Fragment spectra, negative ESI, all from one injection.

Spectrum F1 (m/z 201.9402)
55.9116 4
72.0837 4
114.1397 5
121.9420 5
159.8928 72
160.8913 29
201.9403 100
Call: Reads as inorganic or metal-containing ion. Confidence 0.65. Retention 2295 s. CE 21.5.

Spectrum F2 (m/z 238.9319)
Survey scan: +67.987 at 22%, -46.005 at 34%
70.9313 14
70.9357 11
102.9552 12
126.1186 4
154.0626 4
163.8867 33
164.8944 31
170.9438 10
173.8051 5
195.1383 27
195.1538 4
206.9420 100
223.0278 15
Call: Reads as inorganic or metal-containing ion. Confidence 0.80. Retention 2296 s. CE 21.5.

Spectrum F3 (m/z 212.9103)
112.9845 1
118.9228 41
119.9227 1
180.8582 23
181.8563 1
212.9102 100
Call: Reads as inorganic or metal-containing ion. Confidence 0.80. Retention 2297 s. CE 21.5.

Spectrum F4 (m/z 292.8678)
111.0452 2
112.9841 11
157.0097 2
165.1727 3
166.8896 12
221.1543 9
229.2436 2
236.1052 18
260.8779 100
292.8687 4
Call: Reads as inorganic or metal-containing ion. Confidence 0.80. Retention 2297 s. CE 21.5.

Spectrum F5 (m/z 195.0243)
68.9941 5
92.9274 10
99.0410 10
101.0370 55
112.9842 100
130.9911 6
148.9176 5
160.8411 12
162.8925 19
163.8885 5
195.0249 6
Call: Reads as inorganic or metal-containing ion. Confidence 0.80. The spectrum may be mixed. Retention 2298 s. CE 21.5.

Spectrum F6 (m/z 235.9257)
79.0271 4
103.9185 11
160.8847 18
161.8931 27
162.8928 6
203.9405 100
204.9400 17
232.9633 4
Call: Reads as inorganic or metal-containing ion. Confidence 0.80. The spectrum may be mixed. Retention 2298 s. CE 21.5.

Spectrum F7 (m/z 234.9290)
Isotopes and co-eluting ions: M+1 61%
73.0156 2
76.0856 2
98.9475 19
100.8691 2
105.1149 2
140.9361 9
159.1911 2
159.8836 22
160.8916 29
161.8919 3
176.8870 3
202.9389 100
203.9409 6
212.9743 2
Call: Reads as inorganic or metal-containing ion. Confidence 0.80. Retention 2299 s. CE 21.5.

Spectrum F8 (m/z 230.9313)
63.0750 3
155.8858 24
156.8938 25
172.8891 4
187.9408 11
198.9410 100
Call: Reads as inorganic or metal-containing ion. Confidence 0.80. Retention 2299 s. CE 21.5.

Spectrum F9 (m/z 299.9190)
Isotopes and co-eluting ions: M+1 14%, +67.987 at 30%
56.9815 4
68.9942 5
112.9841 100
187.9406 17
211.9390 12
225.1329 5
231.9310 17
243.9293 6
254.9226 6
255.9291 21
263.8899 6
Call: Reads as inorganic or metal-containing ion. Confidence 0.80. Retention 2299 s. CE 21.5.

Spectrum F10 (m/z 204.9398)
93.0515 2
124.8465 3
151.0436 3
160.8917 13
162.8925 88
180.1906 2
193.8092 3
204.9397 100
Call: Reads as inorganic or metal-containing ion. This scan alone may not settle the call. Confidence 0.78. Retention 2301 s. CE 21.5.

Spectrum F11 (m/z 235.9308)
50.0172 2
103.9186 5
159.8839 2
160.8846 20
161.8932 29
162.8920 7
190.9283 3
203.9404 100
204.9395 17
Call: Reads as inorganic or metal-containing ion. Confidence 0.80. Retention 2301 s. CE 21.5.

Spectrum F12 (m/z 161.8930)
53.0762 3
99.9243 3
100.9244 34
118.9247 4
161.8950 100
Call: Reads as inorganic or metal-containing ion. Confidence 0.65. The spectrum may be mixed. Retention 2302 s. CE 21.5.

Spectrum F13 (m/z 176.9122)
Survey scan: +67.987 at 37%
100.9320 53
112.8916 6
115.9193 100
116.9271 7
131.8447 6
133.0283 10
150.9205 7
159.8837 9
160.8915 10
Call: Reads as inorganic or metal-containing ion. Confidence 0.80. Retention 2302 s. CE 21.5.

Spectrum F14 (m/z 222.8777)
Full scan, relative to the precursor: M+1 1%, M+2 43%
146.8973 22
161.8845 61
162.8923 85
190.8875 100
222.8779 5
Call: Reads as inorganic or metal-containing ion. Confidence 0.80. Retention 2302 s. CE 21.5.

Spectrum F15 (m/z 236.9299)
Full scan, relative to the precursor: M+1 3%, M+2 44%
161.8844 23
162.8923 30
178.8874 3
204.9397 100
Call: Reads as inorganic or metal-containing ion. Confidence 0.80. Retention 2302 s. CE 21.5.

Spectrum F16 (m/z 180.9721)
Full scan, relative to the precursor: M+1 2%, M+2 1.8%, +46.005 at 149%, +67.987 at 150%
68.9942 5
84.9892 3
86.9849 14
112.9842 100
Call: Reads as inorganic or metal-containing ion. Confidence 0.80. Retention 2302 s. CE 21.5.

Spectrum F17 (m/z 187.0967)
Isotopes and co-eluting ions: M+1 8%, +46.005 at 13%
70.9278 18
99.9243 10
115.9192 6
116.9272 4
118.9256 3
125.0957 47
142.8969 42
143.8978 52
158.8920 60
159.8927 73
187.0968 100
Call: Reads as inorganic or metal-containing ion. This scan alone may not settle the call. Confidence 0.78. Retention 2302 s. CE 21.5.

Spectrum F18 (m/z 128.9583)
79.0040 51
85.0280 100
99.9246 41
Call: Reads as inorganic or metal-containing ion. This scan alone may not settle the call. Confidence 0.78. The spectrum may be mixed. Retention 2303 s. CE 21.5.

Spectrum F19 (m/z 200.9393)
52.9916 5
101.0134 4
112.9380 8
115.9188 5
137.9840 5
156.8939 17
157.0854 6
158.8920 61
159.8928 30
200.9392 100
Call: Reads as inorganic or metal-containing ion. Confidence 0.80. Retention 2303 s. CE 21.5.

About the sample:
Sample origin: Solanum lycopersicum
Acquired on: Thermo Q Exactive Plus Orbitrap
Study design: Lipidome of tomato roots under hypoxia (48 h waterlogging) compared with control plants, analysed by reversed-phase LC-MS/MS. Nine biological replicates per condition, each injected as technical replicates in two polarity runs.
Treatment: control (no waterlogging)
Material: roots
Method: C30 reversed phase, negative mode
Strain: Moneymaker
Extract: isopropanol/chloroform/methanol lipid extraction
Dataset: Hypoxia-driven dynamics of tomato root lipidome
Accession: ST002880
